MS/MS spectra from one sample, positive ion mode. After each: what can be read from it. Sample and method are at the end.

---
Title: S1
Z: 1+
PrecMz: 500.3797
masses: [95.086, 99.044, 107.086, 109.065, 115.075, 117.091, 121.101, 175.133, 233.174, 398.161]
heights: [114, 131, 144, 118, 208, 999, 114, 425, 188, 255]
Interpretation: Main product ions: 175.133 C9H19O3+, 117.091 C6H13O2+, 115.075 C6H11O2+. [M+NH4]+ of C24H50O9; probably PPG (8), CC(O)COC(C)COC(C)COC(C)COC(C)COC(C)COC(C)COC(C)CO or a near isomer. Likely class: Organooxygen compounds. Estimated probability 0.77. Retention time: 7.8 min.
Ranked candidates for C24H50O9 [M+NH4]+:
  PPG (8), CC(O)COC(C)COC(C)COC(C)COC(C)COC(C)COC(C)COC(C)CO, p=0.21
  none of these, p=0.79

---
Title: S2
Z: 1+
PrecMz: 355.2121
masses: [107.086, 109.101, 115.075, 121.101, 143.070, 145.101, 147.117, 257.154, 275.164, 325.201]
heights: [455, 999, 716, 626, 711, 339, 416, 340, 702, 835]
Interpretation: Fragments: 325.201 C18H29O5+, 109.101 C8H13+. C19H31O6+; most likely C19H30O6 as [M+H]+. No structure assigned. Estimated probability 0.78. Retention time: 8.0 min.

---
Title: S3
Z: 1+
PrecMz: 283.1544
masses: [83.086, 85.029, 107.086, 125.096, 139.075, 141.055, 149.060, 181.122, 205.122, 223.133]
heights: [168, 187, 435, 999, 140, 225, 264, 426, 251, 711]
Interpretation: C15H23O5+; most likely C15H22O5 as [M+H]+. No structure assigned. Estimated probability 0.89. Retention time: 8.0 min.

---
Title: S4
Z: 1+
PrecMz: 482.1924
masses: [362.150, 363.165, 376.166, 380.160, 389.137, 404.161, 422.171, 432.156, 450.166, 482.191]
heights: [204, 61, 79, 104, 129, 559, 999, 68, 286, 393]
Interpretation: Main product ions: 450.166 C24H24N3O6+, 422.171 C23H24N3O5+, 404.161 C23H22N3O4+, 362.150 C21H20N3O3+. C25H28N3O7+; most likely C25H27N3O7 as [M+H]+. No structure assigned. Likely class: Tetrapyrroles and derivatives. Estimated probability 0.87. Retention time: 8.2 min.

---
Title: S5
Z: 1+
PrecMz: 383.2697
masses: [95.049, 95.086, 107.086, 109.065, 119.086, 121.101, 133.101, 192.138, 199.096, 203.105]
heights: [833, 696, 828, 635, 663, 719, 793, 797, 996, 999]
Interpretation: Composition C24H35N2O2+; not identified further. This scan alone may not settle the call. Estimated probability 0.94. Retention time: 7.9 min.

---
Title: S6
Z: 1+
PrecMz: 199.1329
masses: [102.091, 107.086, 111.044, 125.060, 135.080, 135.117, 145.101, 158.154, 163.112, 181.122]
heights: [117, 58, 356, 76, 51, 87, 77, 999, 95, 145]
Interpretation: Main product ions: 181.122 C11H17O2+, 163.112 C11H15O+, 111.044 C6H7O2+. C11H19O3+; most likely C11H18O3 as [M+H]+. No structure assigned. Some main peaks are unassigned, so the spectrum may be mixed. Retention time: 8.1 min.

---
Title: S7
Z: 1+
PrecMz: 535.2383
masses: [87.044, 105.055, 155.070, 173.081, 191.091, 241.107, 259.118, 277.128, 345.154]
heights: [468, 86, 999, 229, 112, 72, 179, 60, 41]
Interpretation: Fragments: 173.081 C8H13O4+, 155.070 C8H11O3+, 87.044 C4H7O2+. Likely CC(O)CC(=O)OC(C)CC(=O)OC(C)CC(=O)OC(C)CC(=O)OC(C)CC(=O)OC(C)CC(=O)O (C24H38O13, [M+H]+). Likely class: Carboxylic acids and derivatives. Estimated probability 0.72. Retention time: 8.1 min.
Ranked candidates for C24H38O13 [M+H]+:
  CC(O)CC(=O)OC(C)CC(=O)OC(C)CC(=O)OC(C)CC(=O)OC(C)CC(=O)OC(C)CC(=O)O, p=0.72
  none of these, p=0.28

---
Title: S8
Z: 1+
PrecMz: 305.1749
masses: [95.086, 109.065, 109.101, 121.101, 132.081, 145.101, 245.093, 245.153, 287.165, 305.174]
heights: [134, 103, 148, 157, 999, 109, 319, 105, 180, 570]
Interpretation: Main product ions: 287.165 C18H23O3+, 109.101 C8H13+. Composition C18H25O4+; not identified further. Retention time: 7.9 min.

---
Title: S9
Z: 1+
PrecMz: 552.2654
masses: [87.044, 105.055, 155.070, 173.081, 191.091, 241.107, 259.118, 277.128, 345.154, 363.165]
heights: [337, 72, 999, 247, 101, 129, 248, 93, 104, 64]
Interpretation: Peaks explained: 345.154 C16H25O8+, 259.118 C12H19O6+, 241.107 C12H17O5+, 173.081 C8H13O4+, 155.070 C8H11O3+, 87.044 C4H7O2+. Likely CC(O)CC(=O)OC(C)CC(=O)OC(C)CC(=O)OC(C)CC(=O)OC(C)CC(=O)OC(C)CC(=O)O (C24H38O13, [M+NH4]+). Likely class: Carboxylic acids and derivatives. Estimated probability 0.76. Retention time: 8.1 min.
Ranked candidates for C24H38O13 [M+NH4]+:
  CC(O)CC(=O)OC(C)CC(=O)OC(C)CC(=O)OC(C)CC(=O)OC(C)CC(=O)OC(C)CC(=O)O, p=0.76
  none of these, p=0.24

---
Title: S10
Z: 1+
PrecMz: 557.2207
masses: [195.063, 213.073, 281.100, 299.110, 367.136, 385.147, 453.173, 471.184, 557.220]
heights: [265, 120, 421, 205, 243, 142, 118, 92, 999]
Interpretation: Likely CC(O)CC(=O)OC(C)CC(=O)OC(C)CC(=O)OC(C)CC(=O)OC(C)CC(=O)OC(C)CC(=O)O (C24H38O13, [M+Na]+). Likely class: Carboxylic acids and derivatives. Estimated probability 0.79. Retention time: 8.1 min.
Ranked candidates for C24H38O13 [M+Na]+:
  CC(O)CC(=O)OC(C)CC(=O)OC(C)CC(=O)OC(C)CC(=O)OC(C)CC(=O)OC(C)CC(=O)O, p=0.79
  none of these, p=0.21

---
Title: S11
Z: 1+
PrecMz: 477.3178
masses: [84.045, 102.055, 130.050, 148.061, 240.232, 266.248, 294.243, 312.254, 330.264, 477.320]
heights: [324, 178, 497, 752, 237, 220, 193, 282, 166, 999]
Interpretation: Low-mass fragments fit 148.061 C5H10NO4+, 130.050 C5H8NO3+, 102.055 C4H8NO2+, 84.045 C4H6NO+. Possible markers: 84.045 (glutamate or glutamine fragment). Retention time: 8.3 min.

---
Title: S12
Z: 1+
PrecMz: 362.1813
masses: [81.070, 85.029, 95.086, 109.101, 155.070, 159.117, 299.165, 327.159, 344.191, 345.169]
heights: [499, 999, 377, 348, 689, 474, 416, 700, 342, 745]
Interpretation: C16H28NO8+; most likely C16H24O8 as [M+NH4]+. No structure assigned. This scan alone may not settle the call. Estimated probability 0.92. Retention time: 8.2 min.
Ranked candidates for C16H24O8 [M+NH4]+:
  CC1CC(=O)OC(C)CC(=O)OC(C)CC(=O)OC(C)CC(=O)O1, p=0.47
  none of these, p=0.53

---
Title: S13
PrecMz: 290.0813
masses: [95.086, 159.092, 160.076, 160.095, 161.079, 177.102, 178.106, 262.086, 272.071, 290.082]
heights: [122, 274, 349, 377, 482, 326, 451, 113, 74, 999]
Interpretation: Tentative composition C18H12NO3+. This scan alone may not settle the call. Some main peaks are unassigned, so the spectrum may be mixed. Retention time: 7.9 min.

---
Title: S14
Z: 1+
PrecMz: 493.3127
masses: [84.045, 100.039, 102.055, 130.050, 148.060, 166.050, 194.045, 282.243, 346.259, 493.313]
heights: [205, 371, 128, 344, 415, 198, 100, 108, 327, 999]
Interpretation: Formula candidates: C24H49N2O4S2+, score 0.11. Low-mass fragments fit 148.060 C5H10NO4+, 130.050 C5H8NO3+, 102.055 C4H8NO2+, 100.039 C4H6NO2+, 84.045 C4H6NO+. Possible markers: 84.045 (glutamate or glutamine fragment). Retention time: 8.0 min.

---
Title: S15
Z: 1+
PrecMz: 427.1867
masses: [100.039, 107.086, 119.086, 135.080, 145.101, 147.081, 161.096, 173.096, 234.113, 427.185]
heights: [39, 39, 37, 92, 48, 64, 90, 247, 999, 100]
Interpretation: Peaks explained: 234.113 C13H16NO3+, 173.096 C12H13O+. [M+H]+ of C23H26N2O6; best candidate, uncertain: CC(C)(c1ccc(OCC2CNC(=O)O2)cc1)c1ccc(OCC2CNC(=O)O2)cc1. Estimated probability 0.53. Retention time: 8.1 min.
Ranked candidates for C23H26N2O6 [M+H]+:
  CC(C)(c1ccc(OCC2CNC(=O)O2)cc1)c1ccc(OCC2CNC(=O)O2)cc1, p=0.53
  none of these, p=0.47

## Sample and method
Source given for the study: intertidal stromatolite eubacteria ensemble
Acquired on: Q Exactive
Preparation in this study: Water filtered, solid-phase extracted (PPL), eluted with methanol; reverse-phase C18 LC-MS on Q Exactive, positive electrospray.
Study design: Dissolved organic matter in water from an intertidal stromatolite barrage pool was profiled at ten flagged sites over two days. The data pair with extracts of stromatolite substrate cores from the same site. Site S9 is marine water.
Run details: extract: methanol (100%); material: pool water (dissolved organic matter); method: C18 reverse phase, positive ESI, Q Exactive; site: S10; setting: stromatolite barrage pool
Data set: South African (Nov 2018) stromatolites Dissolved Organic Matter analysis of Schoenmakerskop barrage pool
